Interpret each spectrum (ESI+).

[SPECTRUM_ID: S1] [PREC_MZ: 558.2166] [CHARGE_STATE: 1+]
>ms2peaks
317.1379|100 C18H21O5+;
299.1276|35 C18H19O4+;
137.0598|29 C8H9O2+;
457.1477|25 C24H25O9+;
151.0749|22 C9H11O2+;
273.1105|12 C16H17O4+;
175.0749|12 C11H11O2+;
475.1594|8 C24H27O10+ (CH9NO3 lost);
385.1274|8;
316.1297|7
//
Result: Best ion formula, uncertain: C25H36NO13+. This scan alone may not settle the call. Observed at 233 s.

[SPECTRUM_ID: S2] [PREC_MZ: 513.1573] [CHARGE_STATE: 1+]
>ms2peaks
513.1551|100 precursor;
85.0290|13 C4H5O2+;
145.0494|12 C6H9O4+;
135.1169|7 C10H15+;
163.0598|7 C6H11O5+;
93.0706|6 C7H9+;
217.2547|4;
166.0560|4;
146.0527|4
//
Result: Best ion formula, uncertain: C21H30NaO13+. Observed at 233 s.

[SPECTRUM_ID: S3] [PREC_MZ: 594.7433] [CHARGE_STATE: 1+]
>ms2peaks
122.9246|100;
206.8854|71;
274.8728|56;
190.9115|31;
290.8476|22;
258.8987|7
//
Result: Reads as inorganic or metal-containing ion. Observed at 108 s.

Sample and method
Source: Thymus praecox
Mass spectrometer: Orbitrap Fusion
This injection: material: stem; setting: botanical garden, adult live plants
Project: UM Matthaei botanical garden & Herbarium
